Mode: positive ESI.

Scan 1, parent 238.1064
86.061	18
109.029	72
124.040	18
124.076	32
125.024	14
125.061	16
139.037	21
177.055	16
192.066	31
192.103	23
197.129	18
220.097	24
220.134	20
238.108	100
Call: Ion C12H16NO4+, likely [M+H]+ of C12H15NO4; structure open. Confidence 0.75. Elutes at 7.6 min.
Peak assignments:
m/z 238.108 precursor
m/z 220.097 C12H14NO3+ (loss of H2O)
m/z 192.103 C11H14NO2+ (loss of CH2O2)
m/z 192.066 C10H10NO3+ (loss of C2H6O)
m/z 177.055 C10H9O3+ (loss of C2H7NO)
m/z 125.061 C7H9O2+
m/z 125.024 C6H5O3+
m/z 124.076 C7H10NO+
m/z 124.040 C6H6NO2+
m/z 109.029 C6H5O2+
m/z 86.061 C4H8NO+

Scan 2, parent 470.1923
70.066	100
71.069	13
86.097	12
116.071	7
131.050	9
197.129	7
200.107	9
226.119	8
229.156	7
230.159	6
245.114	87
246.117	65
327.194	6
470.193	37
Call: By mass alone: 116.071 C5H10NO2+, 86.097 C5H12N+, 70.066 C4H8N+. Often a marker: 70.066 (proline immonium); isomers are possible. Elutes at 7.6 min.

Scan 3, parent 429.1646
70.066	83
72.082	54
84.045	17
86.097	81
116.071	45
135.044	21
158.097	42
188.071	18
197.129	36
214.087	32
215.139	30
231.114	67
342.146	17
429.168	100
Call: By mass alone: 158.097 C11H12N+, 116.071 C5H10NO2+, 86.097 C5H12N+, 84.045 C4H6NO+, 72.082 C4H10N+, 70.066 C4H8N+. Often a marker: 86.097 (leucine or isoleucine immonium), 84.045 (glutamate or glutamine fragment), 70.066 (proline immonium); isomers are possible. Tentative formulas, best first: C22H25N2O7+, score 0.12. Elutes at 7.6 min.

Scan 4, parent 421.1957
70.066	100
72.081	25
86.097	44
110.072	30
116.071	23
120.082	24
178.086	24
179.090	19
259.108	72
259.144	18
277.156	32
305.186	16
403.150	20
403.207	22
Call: Tentative composition C19H30N2NaO7+. Another ion of the same compound would help confirm this. Confidence 0.61. Elutes at 7.6 min.
Peak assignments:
m/z 277.156 C15H21N2O3+
m/z 259.144 C13H20N2NaO2+
m/z 178.086 C10H12NO2+
m/z 120.082 C8H10N+
m/z 116.071 C5H10NO2+
m/z 86.097 C5H12N+
m/z 72.081 C4H10N+
m/z 70.066 C4H8N+

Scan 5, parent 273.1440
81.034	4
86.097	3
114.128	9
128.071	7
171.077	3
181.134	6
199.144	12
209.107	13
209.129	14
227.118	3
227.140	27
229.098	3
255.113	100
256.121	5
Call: Ion formula C12H21N2O5+; adduct and structure open. Another ion of the same compound would help confirm this. Much of the strong signal is not assigned to this ion. Elutes at 7.6 min.

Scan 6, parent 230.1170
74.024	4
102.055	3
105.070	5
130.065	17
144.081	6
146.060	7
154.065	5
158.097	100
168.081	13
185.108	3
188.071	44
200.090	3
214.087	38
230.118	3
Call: Neutral losses: C3H6 to 188.071. By mass alone: 146.060 C9H8NO+, 144.081 C10H10N+, 130.065 C9H8N+. Often a marker: 130.065 (indole methylene); isomers are possible. Elutes at 7.6 min.

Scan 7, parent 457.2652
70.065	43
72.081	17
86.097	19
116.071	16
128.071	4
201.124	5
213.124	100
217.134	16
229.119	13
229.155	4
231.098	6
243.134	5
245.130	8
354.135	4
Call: Ion C21H37N4O7+, likely [M+H]+ of C21H36N4O7; structure open. Confidence 0.84. Elutes at 7.6 min.
Peak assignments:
m/z 245.130 C14H17N2O2+
m/z 243.134 C11H19N2O4+
m/z 231.098 C9H15N2O5+
m/z 229.155 C11H21N2O3+
m/z 229.119 C10H17N2O4+
m/z 217.134 C13H17N2O+
m/z 213.124 C10H17N2O3+
m/z 201.124 C9H17N2O3+
m/z 128.071 C6H10NO2+
m/z 116.071 C5H10NO2+
m/z 86.097 C5H12N+
m/z 72.081 C4H10N+
m/z 70.065 C4H8N+

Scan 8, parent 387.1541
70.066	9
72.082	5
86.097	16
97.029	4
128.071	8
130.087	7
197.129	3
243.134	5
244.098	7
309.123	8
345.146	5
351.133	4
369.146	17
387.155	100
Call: Neutral losses: H2O to 369.146, C2H2O to 345.146. By mass alone: 130.087 C6H12NO2+, 128.071 C6H10NO2+, 97.029 C5H5O2+, 86.097 C5H12N+, 72.082 C4H10N+, 70.066 C4H8N+. Often a marker: 86.097 (leucine or isoleucine immonium), 70.066 (proline immonium); isomers are possible. Elutes at 7.6 min.

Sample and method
Source given for the study: cereal vinegar sediment (food)
Acquired on: Q Exactive HF-X
Run details: material: cereal vinegar sediment; method: positive mode, HSS T3, Q Exactive HF-X; extract: 80% methanol
Title: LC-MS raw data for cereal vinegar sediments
